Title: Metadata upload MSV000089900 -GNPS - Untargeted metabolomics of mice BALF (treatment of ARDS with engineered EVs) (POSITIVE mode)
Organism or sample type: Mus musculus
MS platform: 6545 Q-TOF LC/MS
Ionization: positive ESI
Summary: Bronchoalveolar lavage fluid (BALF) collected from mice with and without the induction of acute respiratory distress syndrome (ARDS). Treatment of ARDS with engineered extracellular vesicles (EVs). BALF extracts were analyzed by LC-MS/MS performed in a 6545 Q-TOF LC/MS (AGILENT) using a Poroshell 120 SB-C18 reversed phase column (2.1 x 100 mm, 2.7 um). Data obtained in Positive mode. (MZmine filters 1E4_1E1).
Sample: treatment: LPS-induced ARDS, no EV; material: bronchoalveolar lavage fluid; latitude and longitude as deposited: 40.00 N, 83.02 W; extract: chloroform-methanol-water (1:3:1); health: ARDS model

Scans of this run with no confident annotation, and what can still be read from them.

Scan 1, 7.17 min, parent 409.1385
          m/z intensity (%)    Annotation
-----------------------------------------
      216.063           100 C10H11NNaO3+ loss of C10H11NO3
      217.067             4
      363.134            30
      376.793             9
      376.826             4
      376.973            10
      377.434            13
      377.904             6
      383.295             6
      392.661             5
      399.771             4
      400.298             5
      409.141            58   precursor
Call: Ion C20H22N2NaO6+, likely [2M+Na]+ of C10H11NO3; structure open. Another ion of the same compound would help confirm this. (p = 0.71)

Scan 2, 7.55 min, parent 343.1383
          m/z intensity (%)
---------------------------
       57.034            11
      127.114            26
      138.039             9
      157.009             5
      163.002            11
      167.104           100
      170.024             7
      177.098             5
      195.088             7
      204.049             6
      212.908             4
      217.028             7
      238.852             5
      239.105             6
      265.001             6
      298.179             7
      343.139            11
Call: Losses from the precursor: C6H8O6 to 167.104.

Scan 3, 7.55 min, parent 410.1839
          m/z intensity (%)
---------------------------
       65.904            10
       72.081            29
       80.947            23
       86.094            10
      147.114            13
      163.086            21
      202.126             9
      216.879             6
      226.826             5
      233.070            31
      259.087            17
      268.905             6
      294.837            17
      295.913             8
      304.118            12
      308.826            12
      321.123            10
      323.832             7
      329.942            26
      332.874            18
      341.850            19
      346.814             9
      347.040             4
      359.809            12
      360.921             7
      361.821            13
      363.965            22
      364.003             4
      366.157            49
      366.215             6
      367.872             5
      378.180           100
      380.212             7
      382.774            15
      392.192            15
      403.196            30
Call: No confident match or formula.

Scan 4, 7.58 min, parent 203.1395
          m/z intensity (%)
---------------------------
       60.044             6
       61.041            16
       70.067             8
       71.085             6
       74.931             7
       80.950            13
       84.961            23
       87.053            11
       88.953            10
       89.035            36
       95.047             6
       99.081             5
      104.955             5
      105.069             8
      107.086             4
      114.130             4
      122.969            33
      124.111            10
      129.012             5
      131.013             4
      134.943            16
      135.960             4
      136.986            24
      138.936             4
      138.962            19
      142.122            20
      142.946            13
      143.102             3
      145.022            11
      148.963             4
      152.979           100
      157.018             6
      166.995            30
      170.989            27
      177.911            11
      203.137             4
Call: Tentative composition C9H19N2O3+. This spectrum alone may not be enough to confirm it. Much of the strong signal is not assigned to this ion.

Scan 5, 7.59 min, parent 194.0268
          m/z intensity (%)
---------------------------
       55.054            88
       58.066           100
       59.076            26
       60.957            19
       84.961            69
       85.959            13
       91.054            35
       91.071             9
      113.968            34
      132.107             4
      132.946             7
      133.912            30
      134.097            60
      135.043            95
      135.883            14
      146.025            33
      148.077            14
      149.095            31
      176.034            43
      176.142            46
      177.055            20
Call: Unknown.

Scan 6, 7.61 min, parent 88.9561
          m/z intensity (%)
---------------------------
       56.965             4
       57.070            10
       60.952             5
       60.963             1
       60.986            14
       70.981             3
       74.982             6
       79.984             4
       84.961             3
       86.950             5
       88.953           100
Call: Reads as inorganic or metal-containing ion. (p = 0.80)

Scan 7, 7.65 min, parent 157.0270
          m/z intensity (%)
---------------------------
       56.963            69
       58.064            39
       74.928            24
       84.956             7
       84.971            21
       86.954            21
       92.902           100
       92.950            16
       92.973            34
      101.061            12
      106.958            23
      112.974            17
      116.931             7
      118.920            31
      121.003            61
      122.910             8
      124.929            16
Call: Reads as inorganic or metal-containing ion. (p = 0.65)

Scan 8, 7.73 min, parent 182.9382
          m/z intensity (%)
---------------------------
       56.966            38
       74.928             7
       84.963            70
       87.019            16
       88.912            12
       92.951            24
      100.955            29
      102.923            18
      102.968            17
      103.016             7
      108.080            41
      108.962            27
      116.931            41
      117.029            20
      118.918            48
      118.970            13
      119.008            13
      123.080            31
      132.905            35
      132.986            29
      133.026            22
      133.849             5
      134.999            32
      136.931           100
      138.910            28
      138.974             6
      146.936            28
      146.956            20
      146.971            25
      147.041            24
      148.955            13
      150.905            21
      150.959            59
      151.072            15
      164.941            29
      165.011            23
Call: Tentative composition C5H2ClNaO2P+. Much of the strong signal is not assigned to this ion.

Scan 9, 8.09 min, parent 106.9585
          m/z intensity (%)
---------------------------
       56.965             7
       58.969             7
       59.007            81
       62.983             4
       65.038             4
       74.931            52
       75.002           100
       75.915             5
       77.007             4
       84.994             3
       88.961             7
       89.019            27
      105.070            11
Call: Losses from the precursor: CH4O to 74.931.

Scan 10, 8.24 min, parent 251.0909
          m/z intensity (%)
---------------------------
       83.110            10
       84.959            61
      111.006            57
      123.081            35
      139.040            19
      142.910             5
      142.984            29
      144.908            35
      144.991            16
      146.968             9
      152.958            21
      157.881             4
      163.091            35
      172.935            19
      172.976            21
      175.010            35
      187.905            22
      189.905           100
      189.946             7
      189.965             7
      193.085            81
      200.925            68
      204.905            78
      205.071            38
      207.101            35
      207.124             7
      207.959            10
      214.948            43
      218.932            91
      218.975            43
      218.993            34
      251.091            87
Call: Losses from the precursor: CO2 to 207.101.

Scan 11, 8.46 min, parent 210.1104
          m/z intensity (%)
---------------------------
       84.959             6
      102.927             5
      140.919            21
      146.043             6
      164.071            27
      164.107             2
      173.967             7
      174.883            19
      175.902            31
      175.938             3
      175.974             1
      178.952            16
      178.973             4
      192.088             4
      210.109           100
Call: Tentative composition C9H17NNaO3+. Another ion of the same compound would help confirm this. Much of the strong signal is not assigned to this ion.

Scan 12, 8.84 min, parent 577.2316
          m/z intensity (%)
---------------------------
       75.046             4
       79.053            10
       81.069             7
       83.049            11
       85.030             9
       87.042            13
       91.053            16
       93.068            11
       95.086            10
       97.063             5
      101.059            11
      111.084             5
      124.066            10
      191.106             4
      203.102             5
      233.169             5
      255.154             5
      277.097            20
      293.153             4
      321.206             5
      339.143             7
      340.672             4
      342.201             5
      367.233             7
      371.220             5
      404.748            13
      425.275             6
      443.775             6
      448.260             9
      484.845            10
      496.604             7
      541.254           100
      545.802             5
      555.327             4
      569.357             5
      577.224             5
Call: Losses from the precursor: HCl to 541.254.

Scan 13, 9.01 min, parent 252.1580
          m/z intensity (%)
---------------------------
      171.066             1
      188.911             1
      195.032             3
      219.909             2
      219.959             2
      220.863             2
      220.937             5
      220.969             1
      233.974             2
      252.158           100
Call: Tentative composition C12H23NNaO3+.

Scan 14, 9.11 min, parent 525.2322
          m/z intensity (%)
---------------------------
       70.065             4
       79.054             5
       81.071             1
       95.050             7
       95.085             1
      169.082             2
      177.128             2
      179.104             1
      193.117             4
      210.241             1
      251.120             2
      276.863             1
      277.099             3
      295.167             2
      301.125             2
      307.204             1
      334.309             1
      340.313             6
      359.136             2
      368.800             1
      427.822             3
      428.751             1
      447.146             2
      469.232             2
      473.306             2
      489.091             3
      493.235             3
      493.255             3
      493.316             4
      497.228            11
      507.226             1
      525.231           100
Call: Not annotated.

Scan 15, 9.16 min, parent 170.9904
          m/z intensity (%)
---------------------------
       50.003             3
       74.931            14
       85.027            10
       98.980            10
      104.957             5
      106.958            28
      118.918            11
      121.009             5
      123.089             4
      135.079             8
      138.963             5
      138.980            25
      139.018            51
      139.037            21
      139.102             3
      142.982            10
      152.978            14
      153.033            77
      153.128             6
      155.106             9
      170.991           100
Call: Reads as inorganic or metal-containing ion. A better scan would help confirm this. (p = 0.78)
